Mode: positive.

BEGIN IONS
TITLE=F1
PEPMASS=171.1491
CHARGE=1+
171.1494 100 C9H19N2O+ precursor
148.9772 17
130.9663 7
92.0495 7 C6H6N+
89.0711 89 C3H9N2O+
86.0967 14 C5H12N+
83.0858 18 C6H11+
72.0811 13 C4H10N+
72.0447 71 C3H6NO+
55.0547 6 C4H7+
END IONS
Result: C9H19N2O+; most likely C9H18N2O as [M+H]+. No structure assigned. Confidence 0.88. Retention time: 3.5 min.
Candidates for C9H18N2O [M+H]+, with the chance of each: 3-Cyclohexyl-1,1-dimethylurea, CN(C)C(=O)NC1CCCCC1 27% | something else 73%

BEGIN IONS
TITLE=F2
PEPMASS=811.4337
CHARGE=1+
811.4340 8 C38H60N8NaO10+ precursor
213.0880 8
129.1024 13
120.0810 14 C8H10N+
110.0713 9 C5H8N3+
86.0965 71 C5H12N+
84.0447 12 C4H6NO+
74.0606 11 C3H8NO+
72.0811 40 C4H10N+
70.0655 100 C4H8N+
END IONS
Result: C38H60N8NaO10+; most likely C38H60N8O10 as [M+Na]+. No structure assigned. This ion alone may not settle the call. Confidence 0.87. Retention time: 3.4 min.

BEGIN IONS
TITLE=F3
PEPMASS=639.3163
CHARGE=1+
254.1498 24 C12H20N3O3+
197.1286 17 C10H17N2O2+
166.0865 16 C9H12NO2+
129.1026 22
110.0716 16 C5H8N3+
104.0530 21 C4H10NS+
86.0966 100 C5H12N+
84.0809 19 C5H10N+
72.0812 36 C4H10N+
70.0655 68 C4H8N+
END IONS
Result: C29H47N6O8S+; most likely C29H46N6O8S as [M+H]+. No structure assigned. Confidence 0.76. Retention time: 3.2 min.

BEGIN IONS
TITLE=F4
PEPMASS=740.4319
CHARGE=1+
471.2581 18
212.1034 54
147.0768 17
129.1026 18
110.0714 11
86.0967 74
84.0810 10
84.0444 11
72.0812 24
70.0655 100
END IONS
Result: By mass alone: 147.0768 C5H11N2O3+, 110.0714 C5H8N3+, 86.0967 C5H12N+, 84.0810 C5H10N+, 84.0444 C4H6NO+, 72.0812 C4H10N+, 70.0655 C4H8N+. Possible markers: 86.0967 (leucine or isoleucine immonium), 70.0655 (proline immonium). Retention time: 3.0 min.

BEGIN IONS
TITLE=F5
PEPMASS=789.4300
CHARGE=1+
356.1646 8
287.1433 7
175.1184 8 C6H15N4O2+
129.1025 7
102.0550 7 C4H8NO2+
101.0710 7 C4H9N2O+
86.0966 100 C5H12N+
84.0811 9 C5H10N+
72.0811 23 C4H10N+
70.0655 81 C4H8N+
END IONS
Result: Best ion formula, uncertain: C33H61N10O10S+. This scan alone may not settle the call. Confidence 0.69. Retention time: 3.1 min.

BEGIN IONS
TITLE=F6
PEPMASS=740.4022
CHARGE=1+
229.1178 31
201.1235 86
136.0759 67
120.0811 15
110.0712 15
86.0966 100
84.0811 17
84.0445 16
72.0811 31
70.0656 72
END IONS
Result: By mass alone: 136.0759 C8H10NO+, 120.0811 C8H10N+, 110.0712 C5H8N3+, 86.0966 C5H12N+, 84.0811 C5H10N+, 84.0445 C4H6NO+, 72.0811 C4H10N+, 70.0656 C4H8N+. Possible markers: 136.0759 (tyrosine immonium), 120.0811 (phenylalanine immonium), 110.0712 (histidine immonium). Retention time: 3.3 min.

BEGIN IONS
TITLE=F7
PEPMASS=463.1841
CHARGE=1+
463.1843 100 C24H28N2NaO6+ precursor
448.1615 4
129.1023 12
126.0222 5
120.0809 15 C8H10N+
104.1071 7 C5H14NO+
86.0965 50 C5H12N+
84.0810 14 C5H10N+
72.0811 17 C4H10N+
70.0655 30 C4H8N+
END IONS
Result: Tentatively Diferuloyl putrescine, COc1cc(C=CC(=O)NCCCCNC(=O)C=Cc2ccc(O)c(OC)c2)ccc1O (C24H28N2O6, [M+Na]+). Confidence 0.66. Retention time: 3.5 min.
Candidates for C24H28N2O6 [M+Na]+, with the chance of each: Diferuloyl putrescine, COc1cc(C=CC(=O)NCCCCNC(=O)C=Cc2ccc(O)c(OC)c2)ccc1O 66% | COc1ccc(C=CC(=O)NCCCCNC(=O)C=Cc2ccc(OC)c(O)c2)cc1O 5% | something else 29%

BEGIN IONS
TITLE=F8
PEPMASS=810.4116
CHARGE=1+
215.1399 6
173.0923 18 C7H13N2O3+
155.0814 6 C7H11N2O2+
129.1026 15
110.0714 7 C5H8N3+
104.0528 6
86.0966 42 C5H12N+
84.0445 7 C4H6NO+
72.0811 28 C4H10N+
70.0655 100 C4H8N+
END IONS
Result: C37H57N9NaO10+; most likely C37H57N9O10 as [M+Na]+. No structure assigned. This ion alone may not settle the call. Confidence 0.73. Retention time: 3.3 min.

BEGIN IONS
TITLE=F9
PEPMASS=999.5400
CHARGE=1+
595.8741 7
500.7671 7
500.3283 8
245.7216 6
221.0907 10
169.1341 9 C9H17N2O+
155.0802 7
86.0967 25 C5H12N+
72.0812 20 C4H10N+
70.0655 100 C4H8N+
END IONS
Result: Best ion formula, uncertain: C54H75N6O12+. This ion alone may not settle the call. Confidence 0.52. Retention time: 3.1 min.

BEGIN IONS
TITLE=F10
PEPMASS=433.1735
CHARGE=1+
433.1739 100 C23H26N2NaO5+ precursor
257.1258 1 C13H18N2NaO2+
129.1023 5
120.0810 2 C8H10N+
110.0716 1
86.0965 14 C5H12N+
84.0810 2 C5H10N+
84.0445 2 C4H6NO+
72.0811 4 C4H10N+
70.0656 8 C4H8N+
END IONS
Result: Best ion formula, uncertain: C23H26N2NaO5+. Confidence 0.70. Retention time: 3.5 min.

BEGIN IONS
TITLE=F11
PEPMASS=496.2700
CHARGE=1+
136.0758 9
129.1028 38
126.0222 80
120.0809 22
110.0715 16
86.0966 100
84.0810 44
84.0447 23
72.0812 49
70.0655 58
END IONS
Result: By mass alone: 136.0758 C8H10NO+, 120.0809 C8H10N+, 110.0715 C5H8N3+, 86.0966 C5H12N+, 84.0810 C5H10N+, 84.0447 C4H6NO+, 72.0812 C4H10N+, 70.0655 C4H8N+. Possible markers: 120.0809 (phenylalanine immonium), 110.0715 (histidine immonium), 84.0810 (lysine or pipecolate immonium). Retention time: 3.6 min.

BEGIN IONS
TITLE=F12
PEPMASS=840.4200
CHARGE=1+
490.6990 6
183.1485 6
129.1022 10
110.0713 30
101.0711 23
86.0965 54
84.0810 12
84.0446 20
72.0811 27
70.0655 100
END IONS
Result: By mass alone: 110.0713 C5H8N3+, 101.0711 C4H9N2O+, 86.0965 C5H12N+, 84.0810 C5H10N+, 84.0446 C4H6NO+, 72.0811 C4H10N+, 70.0655 C4H8N+. Possible markers: 110.0713 (histidine immonium), 86.0965 (leucine or isoleucine immonium), 84.0446 (glutamate or glutamine fragment). Retention time: 3.4 min.

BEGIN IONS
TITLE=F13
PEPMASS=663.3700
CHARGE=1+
136.0758 5 C8H10NO+
129.1023 23
120.0809 32 C8H10N+
113.0712 14 C5H9N2O+
110.0714 21 C5H8N3+
86.0966 74 C5H12N+
84.0809 20 C5H10N+
84.0447 13 C4H6NO+
72.0812 33 C4H10N+
70.0655 100 C4H8N+
END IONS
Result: C30H52N6NaO9+; most likely C30H52N6O9 as [M+Na]+. No structure assigned. This ion alone may not settle the call. Confidence 0.76. Retention time: 3.2 min.

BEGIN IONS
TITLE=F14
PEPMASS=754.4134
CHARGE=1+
201.1227 7 C9H17N2O3+
129.1023 18
120.0809 20 C8H10N+
110.0715 15 C5H8N3+
104.0529 7
86.0966 100 C5H12N+
84.0810 21 C5H10N+
84.0445 16 C4H6NO+
72.0811 32 C4H10N+
70.0655 90 C4H8N+
END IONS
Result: C36H57N7NaO9+; most likely C36H57N7O9 as [M+Na]+. No structure assigned. This ion alone may not settle the call. Confidence 0.72. Retention time: 3.6 min.

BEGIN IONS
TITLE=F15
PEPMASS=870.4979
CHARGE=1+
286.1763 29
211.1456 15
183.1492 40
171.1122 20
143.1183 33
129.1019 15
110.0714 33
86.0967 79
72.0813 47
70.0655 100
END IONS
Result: By mass alone: 143.1183 C7H15N2O+, 110.0714 C5H8N3+, 86.0967 C5H12N+, 72.0813 C4H10N+, 70.0655 C4H8N+. Possible markers: 110.0714 (histidine immonium), 86.0967 (leucine or isoleucine immonium), 70.0655 (proline immonium). Retention time: 3.3 min.

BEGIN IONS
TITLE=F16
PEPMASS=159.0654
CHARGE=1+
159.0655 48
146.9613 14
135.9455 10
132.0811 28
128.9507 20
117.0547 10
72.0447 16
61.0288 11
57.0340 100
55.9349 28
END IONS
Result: Best ion formula, uncertain: C7H11O4+. Retention time: 3.1 min.

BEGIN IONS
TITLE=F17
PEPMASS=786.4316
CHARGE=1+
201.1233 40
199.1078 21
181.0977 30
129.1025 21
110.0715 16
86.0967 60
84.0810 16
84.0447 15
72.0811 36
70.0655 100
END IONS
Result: By mass alone: 110.0715 C5H8N3+, 86.0967 C5H12N+, 84.0810 C5H10N+, 84.0447 C4H6NO+, 72.0811 C4H10N+, 70.0655 C4H8N+. Possible markers: 110.0715 (histidine immonium), 86.0967 (leucine or isoleucine immonium), 84.0810 (lysine or pipecolate immonium). Retention time: 3.1 min.

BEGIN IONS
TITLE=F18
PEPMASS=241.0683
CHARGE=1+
241.0678 47 C9H14NaO6+ precursor
181.0473 100 C7H10NaO4+
159.0652 27 C7H11O4+
52.0251 4
END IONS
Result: [M+Na]+ of C9H14O6; probably triacetin, CC(=O)OCC(COC(C)=O)OC(C)=O or a near isomer. Confidence 0.81. Retention time: 3.3 min.
Candidates for C9H14O6 [M+Na]+, with the chance of each: triacetin, CC(=O)OCC(COC(C)=O)OC(C)=O 44% | dimethyl 3-acetyloxypentanedioate, COC(=O)CC(CC(=O)OC)OC(C)=O 5% | something else 51%

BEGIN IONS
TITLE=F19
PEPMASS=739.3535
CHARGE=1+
229.1183 29 C10H17N2O4+
201.1239 58 C9H17N2O3+
136.0755 34 C8H10NO+
129.1023 24
120.0811 19 C8H10N+
110.0714 28 C5H8N3+
86.0966 100 C5H12N+
84.0809 29 C5H10N+
72.0810 49 C4H10N+
70.0655 94 C4H8N+
END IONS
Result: Best ion formula, uncertain: C33H51N6O13+. This scan alone may not settle the call. Confidence 0.78. Retention time: 3.4 min.

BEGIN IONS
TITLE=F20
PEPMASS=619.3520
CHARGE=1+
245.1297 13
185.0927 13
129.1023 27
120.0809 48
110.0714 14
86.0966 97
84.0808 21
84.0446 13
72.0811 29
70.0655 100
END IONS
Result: By mass alone: 120.0809 C8H10N+, 110.0714 C5H8N3+, 86.0966 C5H12N+, 84.0808 C5H10N+, 84.0446 C4H6NO+, 72.0811 C4H10N+, 70.0655 C4H8N+. Possible markers: 120.0809 (phenylalanine immonium), 86.0966 (leucine or isoleucine immonium), 84.0808 (lysine or pipecolate immonium). Retention time: 3.2 min.

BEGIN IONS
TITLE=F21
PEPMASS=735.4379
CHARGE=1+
735.4457 11 C35H59N8O9+ precursor
159.0921 10 C10H11N2+
129.1026 20
120.0809 18 C8H10N+
110.0714 18 C5H8N3+
86.0966 70 C5H12N+
84.0810 16 C5H10N+
84.0446 11 C4H6NO+
72.0812 22 C4H10N+
70.0655 100 C4H8N+
END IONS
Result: Best ion formula, uncertain: C35H59N8O9+. This ion alone may not settle the call. Confidence 0.63. Retention time: 3.3 min.

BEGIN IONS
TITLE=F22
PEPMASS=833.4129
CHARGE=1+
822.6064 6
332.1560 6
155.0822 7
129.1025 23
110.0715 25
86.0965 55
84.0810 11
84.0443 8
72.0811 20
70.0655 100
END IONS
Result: By mass alone: 155.0822 C7H11N2O2+, 110.0715 C5H8N3+, 86.0965 C5H12N+, 84.0810 C5H10N+, 84.0443 C4H6NO+, 72.0811 C4H10N+, 70.0655 C4H8N+. Possible markers: 110.0715 (histidine immonium), 86.0965 (leucine or isoleucine immonium), 70.0655 (proline immonium). Retention time: 3.4 min.

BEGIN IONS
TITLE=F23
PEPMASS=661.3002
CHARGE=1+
272.1609 20 C12H22N3O4+
242.1500 16 C11H20N3O3+
169.1339 18 C9H17N2O+
129.1023 24
120.0809 20 C8H10N+
86.0966 98 C5H12N+
84.0811 21 C5H10N+
84.0446 20 C4H6NO+
72.0811 41 C4H10N+
70.0655 100 C4H8N+
END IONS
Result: C29H46N6NaO8S+; most likely C29H46N6O8S as [M+Na]+. No structure assigned. This ion alone may not settle the call. Confidence 0.72. Retention time: 3.2 min.

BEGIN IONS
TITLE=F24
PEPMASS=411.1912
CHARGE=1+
265.1551 18 C14H21N2O3+
235.1440 30 C13H19N2O2+
218.1177 7 C13H16NO2+
177.0549 100 C10H9O3+ feruloyl acylium
147.0441 42 C9H7O2+ coumaroyl acylium
145.0286 24 C9H5O2+
89.1075 7 C4H13N2+
86.0965 14 C5H12N+
72.0811 9 C4H10N+
70.0654 8 C4H8N+
END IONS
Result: Likely COc1cc(C=CC(=O)NCCCCNC(=O)C=Cc2ccc(O)cc2)ccc1O (C23H26N2O5, [M+H]+). Confidence 0.72. Retention time: 3.5 min.
Candidates for C23H26N2O5 [M+H]+, with the chance of each: COc1cc(C=CC(=O)NCCCCNC(=O)C=Cc2ccc(O)cc2)ccc1O 72% | Coumaroyl feruloylputrescine, COc1cc(C=CC(=O)N(CCCCN)C(=O)C=Cc2ccc(O)cc2)ccc1O 4% | something else 24%

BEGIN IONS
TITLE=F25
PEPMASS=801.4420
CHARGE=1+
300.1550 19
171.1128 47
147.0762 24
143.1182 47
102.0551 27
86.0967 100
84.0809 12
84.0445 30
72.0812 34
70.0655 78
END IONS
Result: By mass alone: 171.1128 C8H15N2O2+, 147.0762 C5H11N2O3+, 143.1182 C7H15N2O+, 102.0551 C4H8NO2+, 86.0967 C5H12N+, 84.0809 C5H10N+, 84.0445 C4H6NO+, 72.0812 C4H10N+, 70.0655 C4H8N+. Possible markers: 86.0967 (leucine or isoleucine immonium), 84.0445 (glutamate or glutamine fragment), 70.0655 (proline immonium). Retention time: 3.2 min.

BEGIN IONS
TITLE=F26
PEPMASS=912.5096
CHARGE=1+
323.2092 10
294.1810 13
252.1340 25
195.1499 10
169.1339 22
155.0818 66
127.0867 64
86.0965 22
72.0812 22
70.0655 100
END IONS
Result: By mass alone: 169.1339 C9H17N2O+, 155.0818 C7H11N2O2+, 127.0867 C6H11N2O+, 86.0965 C5H12N+, 72.0812 C4H10N+, 70.0655 C4H8N+. Possible markers: 86.0965 (leucine or isoleucine immonium), 70.0655 (proline immonium). Retention time: 3.1 min.

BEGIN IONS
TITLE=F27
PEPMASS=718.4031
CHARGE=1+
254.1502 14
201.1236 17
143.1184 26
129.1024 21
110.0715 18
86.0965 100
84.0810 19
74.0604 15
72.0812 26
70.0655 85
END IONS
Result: By mass alone: 143.1184 C7H15N2O+, 110.0715 C5H8N3+, 86.0965 C5H12N+, 84.0810 C5H10N+, 74.0604 C3H8NO+, 72.0812 C4H10N+, 70.0655 C4H8N+. Possible markers: 110.0715 (histidine immonium), 86.0965 (leucine or isoleucine immonium), 84.0810 (lysine or pipecolate immonium). Retention time: 3.1 min.

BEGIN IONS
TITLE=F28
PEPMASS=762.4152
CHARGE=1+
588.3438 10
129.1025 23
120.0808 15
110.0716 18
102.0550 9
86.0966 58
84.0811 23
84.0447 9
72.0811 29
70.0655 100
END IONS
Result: By mass alone: 120.0808 C8H10N+, 110.0716 C5H8N3+, 102.0550 C4H8NO2+, 86.0966 C5H12N+, 84.0811 C5H10N+, 84.0447 C4H6NO+, 72.0811 C4H10N+, 70.0655 C4H8N+. Possible markers: 120.0808 (phenylalanine immonium), 110.0716 (histidine immonium), 86.0966 (leucine or isoleucine immonium). Retention time: 3.0 min.

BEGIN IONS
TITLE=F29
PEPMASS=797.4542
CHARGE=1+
471.2571 47
325.1875 30
260.1607 21 C11H22N3O4+
214.1190 29 C9H16N3O3+
212.1033 100 C9H14N3O3+
167.0819 15 C8H11N2O2+
147.0766 33 C5H11N2O3+
86.0966 57 C5H12N+
72.0811 67 C4H10N+
70.0655 87 C4H8N+
END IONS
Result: C35H61N10O11+; most likely C35H60N10O11 as [M+H]+. No structure assigned. Confidence 0.77. Retention time: 3.0 min.

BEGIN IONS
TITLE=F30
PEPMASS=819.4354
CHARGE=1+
201.1239 25 C9H17N2O3+
173.1287 49 C8H17N2O2+
159.0918 10 C10H11N2+
129.1021 21
120.0810 10 C8H10N+
86.0965 95 C5H12N+
84.0811 23 C5H10N+
84.0446 12 C4H6NO+
72.0811 27 C4H10N+
70.0655 100 C4H8N+
END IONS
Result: C35H60N10NaO11+; most likely C35H60N10O11 as [M+Na]+. No structure assigned. This ion alone may not settle the call. Confidence 0.71. Retention time: 3.0 min.

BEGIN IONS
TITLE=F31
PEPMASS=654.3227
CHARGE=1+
654.3237 16 C30H45N7NaO8+ precursor
136.0758 18 C8H10NO+
129.1023 39
120.0807 22 C8H10N+
110.0715 15 C5H8N3+
86.0966 78 C5H12N+
84.0809 35 C5H10N+
84.0446 19 C4H6NO+
72.0812 35 C4H10N+
70.0655 100 C4H8N+
END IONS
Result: C30H45N7NaO8+; most likely C30H45N7O8 as [M+Na]+. No structure assigned. This ion alone may not settle the call. Confidence 0.71. Retention time: 3.2 min.

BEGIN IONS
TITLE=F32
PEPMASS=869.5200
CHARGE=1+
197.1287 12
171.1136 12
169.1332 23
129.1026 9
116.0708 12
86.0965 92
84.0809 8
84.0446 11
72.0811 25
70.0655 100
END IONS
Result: By mass alone: 171.1136 C8H15N2O2+, 116.0708 C5H10NO2+, 86.0965 C5H12N+, 84.0809 C5H10N+, 84.0446 C4H6NO+, 72.0811 C4H10N+, 70.0655 C4H8N+. Possible markers: 86.0965 (leucine or isoleucine immonium), 70.0655 (proline immonium). Retention time: 3.1 min.

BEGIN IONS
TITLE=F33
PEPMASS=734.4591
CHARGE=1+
419.2403 11
306.1556 22
235.1194 100 C11H15N4O2+
207.1246 26 C10H15N4O+
166.0613 17 C7H8N3O2+
157.1337 10 C8H17N2O+
110.0714 32 C5H8N3+
86.0967 37 C5H12N+
72.0810 15 C4H10N+
70.0655 77 C4H8N+
END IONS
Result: C35H60N9O8+; most likely C35H59N9O8 as [M+H]+. No structure assigned. This scan alone may not settle the call. Confidence 0.73. Retention time: 3.1 min.

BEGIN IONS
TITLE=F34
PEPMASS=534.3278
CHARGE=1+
534.3264 47 C25H45N5NaO6+ precursor
136.0758 17 C8H10NO+
129.1023 34
120.0812 17 C8H10N+
110.0714 25 C5H8N3+
86.0966 100 C5H12N+
84.0809 30 C5H10N+
84.0444 17 C4H6NO+
72.0811 33 C4H10N+
70.0655 92 C4H8N+
END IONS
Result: Best ion formula, uncertain: C25H45N5NaO6+. This ion alone may not settle the call. Confidence 0.60. Retention time: 3.2 min.

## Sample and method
Organism or sample type: Mus musculus
Mass spectrometer: Q Exactive
Sample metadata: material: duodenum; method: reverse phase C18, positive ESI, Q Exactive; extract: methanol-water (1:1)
Data set: ABX 3D Mouse Plates 1-16
